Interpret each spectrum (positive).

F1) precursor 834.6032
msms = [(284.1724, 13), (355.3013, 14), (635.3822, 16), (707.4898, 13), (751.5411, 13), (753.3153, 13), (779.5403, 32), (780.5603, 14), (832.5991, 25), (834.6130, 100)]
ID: No formula scored well. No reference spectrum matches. tR 6.8 min.

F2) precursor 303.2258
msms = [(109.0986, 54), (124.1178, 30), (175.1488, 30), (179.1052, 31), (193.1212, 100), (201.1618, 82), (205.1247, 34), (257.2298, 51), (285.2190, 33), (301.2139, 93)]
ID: Formula candidates: C15H31N2O4+, score 0.75. Top candidate: [M+H]+ of C15H30N2O4. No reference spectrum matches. tR 5.9 min.

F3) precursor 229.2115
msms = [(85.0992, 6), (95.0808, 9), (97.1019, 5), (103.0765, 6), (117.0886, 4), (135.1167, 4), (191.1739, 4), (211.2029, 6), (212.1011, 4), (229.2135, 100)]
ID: Fragments with one fitting formula: 85.0992 C6H13+. No formula scored well. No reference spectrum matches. tR 7.0 min.

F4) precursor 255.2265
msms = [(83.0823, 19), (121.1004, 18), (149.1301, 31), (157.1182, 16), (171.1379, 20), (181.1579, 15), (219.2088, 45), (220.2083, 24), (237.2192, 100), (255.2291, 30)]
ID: No formula scored well. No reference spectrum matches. tR 7.2 min.

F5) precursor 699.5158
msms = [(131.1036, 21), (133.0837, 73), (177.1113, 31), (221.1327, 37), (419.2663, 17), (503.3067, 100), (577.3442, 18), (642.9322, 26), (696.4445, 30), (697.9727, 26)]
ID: Tentative composition C36H75O12+. This ion alone may not settle the call. Some main peaks are unassigned, so the spectrum may be mixed. tR 7.2 min.

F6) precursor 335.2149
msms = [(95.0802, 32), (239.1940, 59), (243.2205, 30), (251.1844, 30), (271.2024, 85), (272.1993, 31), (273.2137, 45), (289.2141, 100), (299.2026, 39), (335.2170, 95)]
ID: Tentative composition C20H29O4+. What was isolated is the M+2 isotope of that ion. tR 5.5 min.

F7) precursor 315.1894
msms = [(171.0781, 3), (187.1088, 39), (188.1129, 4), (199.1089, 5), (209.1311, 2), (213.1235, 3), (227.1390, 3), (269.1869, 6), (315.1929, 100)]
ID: Formula candidates: C15H27N2O5+, score 0.50. Top candidate: [M+H]+ of C15H26N2O5. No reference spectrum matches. tR 5.7 min.

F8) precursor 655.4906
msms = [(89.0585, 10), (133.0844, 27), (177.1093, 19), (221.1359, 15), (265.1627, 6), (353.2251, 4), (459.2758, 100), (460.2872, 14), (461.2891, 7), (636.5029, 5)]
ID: Tentative composition C34H71O11+. This scan alone may not settle the call. tR 7.2 min.
Candidates for C34H70O11 [M+H]+, with the chance of each: CCCCCCCCCCCCCCOCCOCCOCCOCCOCCOCCOCCOCCOCCOCCO, p=0.29; not listed, p=0.71

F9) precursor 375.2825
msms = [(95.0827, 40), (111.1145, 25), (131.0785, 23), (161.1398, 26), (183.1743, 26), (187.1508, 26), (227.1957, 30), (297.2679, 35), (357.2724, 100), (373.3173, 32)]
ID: Losses from the precursor: H2O to 357.2724. Fragments with one fitting formula: 161.1398 C6H17N4O+. No formula scored well. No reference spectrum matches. tR 6.3 min.

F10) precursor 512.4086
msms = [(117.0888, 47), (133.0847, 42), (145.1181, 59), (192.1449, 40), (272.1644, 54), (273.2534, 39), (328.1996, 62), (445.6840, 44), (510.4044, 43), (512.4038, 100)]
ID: Tentative composition C26H58NO8+. This scan alone may not settle the call. tR 6.6 min.

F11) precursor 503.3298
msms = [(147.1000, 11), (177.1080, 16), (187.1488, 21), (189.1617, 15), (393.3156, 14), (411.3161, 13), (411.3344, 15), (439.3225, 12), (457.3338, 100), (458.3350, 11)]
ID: Ion formula C30H47O6+; adduct and structure open. This scan alone may not settle the call. tR 5.5 min.

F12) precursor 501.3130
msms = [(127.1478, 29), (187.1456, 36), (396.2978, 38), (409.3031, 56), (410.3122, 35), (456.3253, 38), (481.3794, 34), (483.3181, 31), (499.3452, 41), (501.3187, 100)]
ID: Fragments with one fitting formula: 127.1478 C9H19+. No formula scored well. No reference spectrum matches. tR 5.9 min.

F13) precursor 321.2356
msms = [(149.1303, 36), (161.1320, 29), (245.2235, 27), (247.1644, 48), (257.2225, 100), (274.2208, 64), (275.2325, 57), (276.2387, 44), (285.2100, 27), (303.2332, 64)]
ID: Losses from the precursor: CH2O2 to 275.2325. No formula scored well. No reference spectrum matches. tR 6.2 min.

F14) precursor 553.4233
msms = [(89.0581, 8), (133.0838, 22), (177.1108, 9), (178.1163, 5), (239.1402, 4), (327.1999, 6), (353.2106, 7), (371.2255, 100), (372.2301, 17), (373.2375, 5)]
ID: Peaks explained: 371.2255 C16H35O9+, 327.1999 C14H31O8+, 177.1108 C8H17O4+, 89.0581 C4H9O2+. Tentative composition C29H61O9+. tR 6.9 min.
Candidates for C29H60O9 [M+H]+, with the chance of each: CCCCCCCCCCCC(C)OCCOCCOCCOCCOCCOCCOCCOCCO, p=0.21; not listed, p=0.79

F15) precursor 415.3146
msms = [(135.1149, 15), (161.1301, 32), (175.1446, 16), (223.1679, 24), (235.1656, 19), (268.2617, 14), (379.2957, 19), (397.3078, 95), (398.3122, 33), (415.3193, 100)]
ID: Losses from the precursor: 2 H2O to 379.2957. Formula candidates: C22H43N2O5+, score 0.76. Top candidate: [M+H]+ of C22H42N2O5. Assuming C22H43N2O5+: fragments: 397.3078 C22H41N2O4+, 161.1301 C7H17N2O2+. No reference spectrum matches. tR 6.4 min.

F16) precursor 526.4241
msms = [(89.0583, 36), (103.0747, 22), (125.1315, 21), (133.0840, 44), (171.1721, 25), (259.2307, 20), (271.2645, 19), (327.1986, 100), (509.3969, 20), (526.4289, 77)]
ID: Losses from the precursor: NH3 to 509.3969. Fragments: 327.1986 C21H27O3+, 171.1721 C11H23O+. Tentative composition C34H56NO3+. tR 7.0 min.

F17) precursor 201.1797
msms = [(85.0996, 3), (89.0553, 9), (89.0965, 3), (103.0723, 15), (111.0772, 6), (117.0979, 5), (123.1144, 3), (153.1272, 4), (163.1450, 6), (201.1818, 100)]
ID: No formula scored well. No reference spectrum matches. tR 6.3 min.

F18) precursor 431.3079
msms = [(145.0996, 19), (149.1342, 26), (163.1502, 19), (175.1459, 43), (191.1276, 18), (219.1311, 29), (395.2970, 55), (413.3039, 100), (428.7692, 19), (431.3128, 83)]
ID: No formula scored well. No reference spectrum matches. tR 5.6 min.

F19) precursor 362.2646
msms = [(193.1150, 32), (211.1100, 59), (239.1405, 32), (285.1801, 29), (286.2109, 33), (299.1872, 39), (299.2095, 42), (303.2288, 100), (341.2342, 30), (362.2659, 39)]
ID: Tentative composition C22H36NO3+. This scan alone may not settle the call. Some main peaks are unassigned, so the spectrum may be mixed. tR 5.6 min.

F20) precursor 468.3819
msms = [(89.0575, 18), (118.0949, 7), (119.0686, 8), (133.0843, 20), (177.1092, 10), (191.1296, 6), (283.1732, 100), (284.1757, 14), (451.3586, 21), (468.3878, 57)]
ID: Losses from the precursor: NH3 to 451.3586. Fragments with one fitting formula: 119.0686 C5H11O3+. No formula scored well. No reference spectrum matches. tR 6.6 min.

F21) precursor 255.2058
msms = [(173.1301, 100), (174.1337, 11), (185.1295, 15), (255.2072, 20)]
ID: Formula candidates: C14H27N2O2+, score 0.72. Assuming C14H27N2O2+: fragment formulas: 185.1295 C9H17N2O2+, 173.1301 C8H17N2O2+. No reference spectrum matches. tR 6.5 min.

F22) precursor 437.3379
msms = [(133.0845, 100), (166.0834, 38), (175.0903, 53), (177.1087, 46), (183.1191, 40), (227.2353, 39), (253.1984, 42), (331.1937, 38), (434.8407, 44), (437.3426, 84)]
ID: Tentative composition C30H45O2+. This scan alone may not settle the call. Some main peaks are unassigned, so the spectrum may be mixed. tR 5.9 min.

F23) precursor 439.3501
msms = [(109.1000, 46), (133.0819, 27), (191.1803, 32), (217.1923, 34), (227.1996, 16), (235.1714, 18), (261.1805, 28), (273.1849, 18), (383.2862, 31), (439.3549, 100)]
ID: Losses from the precursor: C4H8 to 383.2862. Formula candidates: C25H47N2O4+, score 0.12. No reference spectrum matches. tR 6.3 min.

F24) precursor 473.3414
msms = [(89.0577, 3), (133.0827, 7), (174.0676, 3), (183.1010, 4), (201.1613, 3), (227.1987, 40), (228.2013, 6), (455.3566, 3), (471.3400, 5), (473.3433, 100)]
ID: Fragments with one fitting formula: 89.0577 C4H9O2+. No formula scored well. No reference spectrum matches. tR 6.2 min.

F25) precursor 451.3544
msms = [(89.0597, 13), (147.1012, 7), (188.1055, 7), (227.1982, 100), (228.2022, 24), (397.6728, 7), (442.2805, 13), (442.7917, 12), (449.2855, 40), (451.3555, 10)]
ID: Fragments with one fitting formula: 89.0597 C4H9O2+. No formula scored well. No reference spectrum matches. tR 6.3 min.

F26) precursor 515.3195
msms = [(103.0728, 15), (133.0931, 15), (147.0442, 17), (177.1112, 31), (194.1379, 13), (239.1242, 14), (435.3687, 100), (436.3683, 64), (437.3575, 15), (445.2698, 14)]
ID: Tentative composition C24H51O9S+. This scan alone may not settle the call. Some main peaks are unassigned, so the spectrum may be mixed. tR 7.2 min.

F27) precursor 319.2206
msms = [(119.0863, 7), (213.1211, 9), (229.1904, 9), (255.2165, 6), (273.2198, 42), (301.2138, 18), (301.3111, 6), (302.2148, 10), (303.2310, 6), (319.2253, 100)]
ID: Formula candidates: C15H31N2O5+, score 0.76. Top candidate: [M+H]+ of C15H30N2O5. Assuming C15H31N2O5+: main product ions: 301.2138 C15H29N2O4+, 273.2198 C14H29N2O3+, 229.1904 C12H25N2O2+, 119.0863 C9H11+. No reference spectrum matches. tR 5.7 min.

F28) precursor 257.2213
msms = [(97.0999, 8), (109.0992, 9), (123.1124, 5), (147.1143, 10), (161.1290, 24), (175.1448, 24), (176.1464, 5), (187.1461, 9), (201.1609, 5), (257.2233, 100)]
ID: Fragments with one fitting formula: 97.0999 C7H13+. Formula candidates: C14H29N2O2+, score 0.26. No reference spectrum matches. tR 7.0 min.

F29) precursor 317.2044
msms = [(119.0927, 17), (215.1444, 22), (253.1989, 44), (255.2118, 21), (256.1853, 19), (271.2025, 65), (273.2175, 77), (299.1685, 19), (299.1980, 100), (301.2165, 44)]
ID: Tentative composition C20H27O3+. What was isolated is the M+2 isotope of that ion. tR 5.8 min.

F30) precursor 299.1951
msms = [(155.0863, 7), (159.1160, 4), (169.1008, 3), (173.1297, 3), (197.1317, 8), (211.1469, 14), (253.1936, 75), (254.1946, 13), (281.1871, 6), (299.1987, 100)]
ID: Formula candidates: C15H27N2O4+, score 0.70. Top candidate: [M+H]+ of C15H26N2O4. Assuming C15H27N2O4+: fragment formulas: 253.1936 C14H25N2O2+, 155.0863 C12H11+. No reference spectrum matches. tR 5.6 min.

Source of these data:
Species: Homo sapiens
Instrument: maXis
Preparation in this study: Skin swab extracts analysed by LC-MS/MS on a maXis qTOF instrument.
Study design: Skin swab extracts from human subjects, including lesions, were analysed by LC-MS/MS for untargeted metabolomics. Swabs were arranged on two plates, with blanks, pooled QCs, saline and lotion controls.
Run details: material: skin swab extract
Study: skin swabs
MassIVE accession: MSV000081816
